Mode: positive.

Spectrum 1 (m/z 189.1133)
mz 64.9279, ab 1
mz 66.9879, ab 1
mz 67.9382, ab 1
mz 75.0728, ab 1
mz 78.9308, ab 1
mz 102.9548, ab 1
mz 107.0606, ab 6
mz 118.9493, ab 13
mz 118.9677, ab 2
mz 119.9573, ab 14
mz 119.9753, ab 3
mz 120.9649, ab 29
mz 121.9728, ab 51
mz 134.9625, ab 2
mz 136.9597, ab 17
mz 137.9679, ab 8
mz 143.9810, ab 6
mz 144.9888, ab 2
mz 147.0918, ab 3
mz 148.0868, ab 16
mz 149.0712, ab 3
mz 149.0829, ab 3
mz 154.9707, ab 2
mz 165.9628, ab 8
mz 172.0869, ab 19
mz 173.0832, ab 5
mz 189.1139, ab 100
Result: Likely inorganic or metal-containing ion. (p = 0.80). tR 10.0 min.

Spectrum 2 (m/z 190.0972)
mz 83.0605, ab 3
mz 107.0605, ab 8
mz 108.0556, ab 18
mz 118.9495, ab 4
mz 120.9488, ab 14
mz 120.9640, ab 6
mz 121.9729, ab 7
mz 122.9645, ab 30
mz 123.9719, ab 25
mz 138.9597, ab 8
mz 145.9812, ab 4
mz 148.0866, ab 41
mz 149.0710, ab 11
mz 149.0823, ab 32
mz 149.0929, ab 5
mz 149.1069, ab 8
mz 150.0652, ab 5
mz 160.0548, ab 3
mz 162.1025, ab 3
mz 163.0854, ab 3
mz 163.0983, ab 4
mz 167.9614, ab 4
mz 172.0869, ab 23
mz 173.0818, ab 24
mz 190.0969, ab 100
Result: Ion formula probably C10H12N3O+. tR 10.0 min.

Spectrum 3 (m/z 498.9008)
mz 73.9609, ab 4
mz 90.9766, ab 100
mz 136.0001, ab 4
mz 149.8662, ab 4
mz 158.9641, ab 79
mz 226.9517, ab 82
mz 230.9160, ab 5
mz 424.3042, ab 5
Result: Likely salt cluster ion: C7H3O10F6Na6+. (p = 0.96). tR 10.1 min.

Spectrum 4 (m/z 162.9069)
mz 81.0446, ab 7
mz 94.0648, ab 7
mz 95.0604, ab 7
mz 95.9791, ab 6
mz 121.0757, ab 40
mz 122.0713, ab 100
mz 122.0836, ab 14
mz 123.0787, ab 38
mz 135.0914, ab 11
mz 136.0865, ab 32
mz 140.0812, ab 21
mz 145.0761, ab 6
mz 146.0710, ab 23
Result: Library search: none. No confident formula. tR 10.0 min.

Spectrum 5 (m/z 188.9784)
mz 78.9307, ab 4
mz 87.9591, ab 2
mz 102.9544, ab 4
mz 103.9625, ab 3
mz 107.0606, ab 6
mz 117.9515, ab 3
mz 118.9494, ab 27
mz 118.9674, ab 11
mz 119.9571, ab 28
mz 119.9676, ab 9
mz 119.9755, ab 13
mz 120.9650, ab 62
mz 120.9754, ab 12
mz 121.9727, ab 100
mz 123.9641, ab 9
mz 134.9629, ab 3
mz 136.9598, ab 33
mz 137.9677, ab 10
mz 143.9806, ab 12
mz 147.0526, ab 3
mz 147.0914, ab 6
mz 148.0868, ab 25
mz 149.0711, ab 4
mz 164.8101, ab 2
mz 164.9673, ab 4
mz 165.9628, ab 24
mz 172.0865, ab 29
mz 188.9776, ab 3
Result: Likely inorganic or metal-containing ion. (p = 0.80). tR 10.0 min.

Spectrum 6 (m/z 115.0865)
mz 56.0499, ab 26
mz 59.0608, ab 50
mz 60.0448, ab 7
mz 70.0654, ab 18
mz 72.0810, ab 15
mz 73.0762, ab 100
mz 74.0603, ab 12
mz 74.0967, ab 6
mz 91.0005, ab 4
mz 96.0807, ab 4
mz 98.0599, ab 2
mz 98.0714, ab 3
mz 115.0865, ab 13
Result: Ion C5H11N2O+, likely [M+H]+ of C5H10N2O; structure open. (p = 0.89). tR 10.1 min.
Candidates for C5H10N2O [M+H]+, with the chance of each: 12% N-(1-aminopropylidene)acetamide, CCC(N)=NC(C)=O; 5% N-ethanimidoyl-N-methylacetamide, CC(=N)N(C)C(C)=O; 83% not listed
Fragment ions: 56.0499 = C3H6N+ (loss of C2H5NO); 59.0608 = C2H7N2+ (loss of C3H4O); 60.0448 = C2H6NO+ (loss of C3H5N); 70.0654 = C4H8N+ (loss of CH3NO); 72.0810 = C4H10N+ (loss of HNCO); 73.0762 = C3H9N2+ (loss of C2H2O); 74.0603 = C3H8NO+ (loss of C2H3N); 115.0865 = precursor

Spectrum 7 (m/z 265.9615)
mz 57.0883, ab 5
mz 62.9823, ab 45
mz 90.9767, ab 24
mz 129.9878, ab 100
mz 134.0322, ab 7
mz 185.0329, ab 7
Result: Likely inorganic or metal-containing ion. (p = 0.80). tR 10.1 min.

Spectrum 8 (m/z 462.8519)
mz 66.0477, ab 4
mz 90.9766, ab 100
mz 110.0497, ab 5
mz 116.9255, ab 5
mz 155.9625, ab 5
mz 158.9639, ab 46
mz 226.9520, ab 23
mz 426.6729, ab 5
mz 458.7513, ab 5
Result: Likely salt cluster ion: C4H8O10Cl2Na6K+. (p = 0.87). tR 10.1 min.

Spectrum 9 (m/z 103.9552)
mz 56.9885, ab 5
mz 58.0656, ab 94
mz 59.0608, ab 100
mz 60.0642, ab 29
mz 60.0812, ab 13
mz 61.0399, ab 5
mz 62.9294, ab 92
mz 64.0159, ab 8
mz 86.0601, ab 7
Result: Likely inorganic or metal-containing ion. A better scan would help confirm this. (p = 0.73). tR 10.1 min.

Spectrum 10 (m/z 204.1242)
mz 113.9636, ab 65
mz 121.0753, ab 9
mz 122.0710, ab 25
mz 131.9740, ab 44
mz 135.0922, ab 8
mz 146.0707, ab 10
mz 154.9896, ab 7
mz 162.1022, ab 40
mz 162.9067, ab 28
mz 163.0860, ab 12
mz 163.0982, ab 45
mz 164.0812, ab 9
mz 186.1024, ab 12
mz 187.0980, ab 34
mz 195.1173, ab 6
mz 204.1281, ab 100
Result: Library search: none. No confident formula. Mass differences fit NH3 to 187.0980. tR 10.2 min.

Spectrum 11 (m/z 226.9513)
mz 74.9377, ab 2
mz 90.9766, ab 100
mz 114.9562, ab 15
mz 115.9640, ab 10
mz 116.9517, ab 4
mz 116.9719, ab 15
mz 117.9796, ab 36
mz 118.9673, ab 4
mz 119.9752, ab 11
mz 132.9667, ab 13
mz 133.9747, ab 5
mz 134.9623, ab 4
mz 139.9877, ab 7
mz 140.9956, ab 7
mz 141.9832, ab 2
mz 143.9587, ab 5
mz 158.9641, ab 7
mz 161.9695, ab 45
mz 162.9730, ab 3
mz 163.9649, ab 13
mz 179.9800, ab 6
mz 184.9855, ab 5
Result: Likely inorganic or metal-containing ion. (p = 0.80). tR 10.2 min.

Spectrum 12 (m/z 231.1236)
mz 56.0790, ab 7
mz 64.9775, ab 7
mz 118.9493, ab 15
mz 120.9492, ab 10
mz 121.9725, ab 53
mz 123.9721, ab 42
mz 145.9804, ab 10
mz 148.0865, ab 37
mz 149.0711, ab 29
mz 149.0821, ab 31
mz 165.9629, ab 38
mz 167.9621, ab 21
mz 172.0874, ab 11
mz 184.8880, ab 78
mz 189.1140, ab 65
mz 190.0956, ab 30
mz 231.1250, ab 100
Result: Ion formula probably C12H15N4O+. Another ion of the same compound would help confirm this. tR 10.2 min.

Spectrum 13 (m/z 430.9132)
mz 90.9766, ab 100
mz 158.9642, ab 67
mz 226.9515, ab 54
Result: Likely inorganic or metal-containing ion. (p = 0.80). tR 10.2 min.

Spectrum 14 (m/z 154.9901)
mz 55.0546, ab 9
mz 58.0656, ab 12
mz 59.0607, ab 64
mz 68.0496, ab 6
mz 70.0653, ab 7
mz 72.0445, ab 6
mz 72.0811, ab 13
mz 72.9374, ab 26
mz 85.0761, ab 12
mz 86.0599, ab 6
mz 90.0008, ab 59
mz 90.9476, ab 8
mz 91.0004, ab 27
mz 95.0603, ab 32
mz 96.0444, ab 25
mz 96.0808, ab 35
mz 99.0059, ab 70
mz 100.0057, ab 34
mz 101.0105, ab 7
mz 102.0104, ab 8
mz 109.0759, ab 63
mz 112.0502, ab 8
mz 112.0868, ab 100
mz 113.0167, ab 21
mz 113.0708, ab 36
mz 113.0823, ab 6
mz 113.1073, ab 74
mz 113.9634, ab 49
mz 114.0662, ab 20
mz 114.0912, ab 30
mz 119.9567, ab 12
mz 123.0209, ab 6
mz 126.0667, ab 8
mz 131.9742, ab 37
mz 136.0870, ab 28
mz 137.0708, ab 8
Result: Likely iron adduct ion: FeC4H7N2O+. A better scan would help confirm this. (p = 0.91). tR 10.0 min.

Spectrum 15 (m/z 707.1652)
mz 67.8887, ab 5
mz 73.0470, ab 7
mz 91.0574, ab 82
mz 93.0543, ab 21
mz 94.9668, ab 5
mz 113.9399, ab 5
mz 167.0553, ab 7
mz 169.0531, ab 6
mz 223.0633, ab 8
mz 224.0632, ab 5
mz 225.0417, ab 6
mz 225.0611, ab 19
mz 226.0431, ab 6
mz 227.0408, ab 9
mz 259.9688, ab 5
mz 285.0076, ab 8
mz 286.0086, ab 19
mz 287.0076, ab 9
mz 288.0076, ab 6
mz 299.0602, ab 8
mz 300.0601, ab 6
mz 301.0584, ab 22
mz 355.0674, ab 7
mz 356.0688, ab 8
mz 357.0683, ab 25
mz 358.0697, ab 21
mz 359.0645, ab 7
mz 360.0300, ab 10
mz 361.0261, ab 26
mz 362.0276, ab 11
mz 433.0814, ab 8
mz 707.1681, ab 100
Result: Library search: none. Ranked ion formulas (unconfirmed): C32H35O16S+ (score 0.13, explains 97%). tR 10.1 min.

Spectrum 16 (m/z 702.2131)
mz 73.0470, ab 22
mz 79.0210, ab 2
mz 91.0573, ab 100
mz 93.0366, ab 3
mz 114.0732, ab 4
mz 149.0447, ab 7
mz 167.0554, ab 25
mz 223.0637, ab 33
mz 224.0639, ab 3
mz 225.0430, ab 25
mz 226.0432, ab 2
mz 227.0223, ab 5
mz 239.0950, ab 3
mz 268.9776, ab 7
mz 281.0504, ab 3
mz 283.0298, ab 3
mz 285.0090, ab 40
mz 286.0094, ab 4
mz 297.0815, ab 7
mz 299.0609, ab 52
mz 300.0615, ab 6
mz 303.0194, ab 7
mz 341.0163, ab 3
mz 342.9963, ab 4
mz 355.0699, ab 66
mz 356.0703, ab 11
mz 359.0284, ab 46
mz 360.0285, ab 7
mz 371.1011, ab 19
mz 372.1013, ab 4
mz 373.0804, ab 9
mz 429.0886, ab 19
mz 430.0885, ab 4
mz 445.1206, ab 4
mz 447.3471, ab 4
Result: Likely siloxane background ion. (p = 0.95). tR 10.1 min.

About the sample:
MS platform: Q Exactive
Study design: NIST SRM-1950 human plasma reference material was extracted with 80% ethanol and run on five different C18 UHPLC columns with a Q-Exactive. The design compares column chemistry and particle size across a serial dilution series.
Method: Kinetex 1.3 um C18
Run type: blank
Title: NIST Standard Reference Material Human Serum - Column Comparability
Keywords: GNPS, NIST, Serum, Chromatography
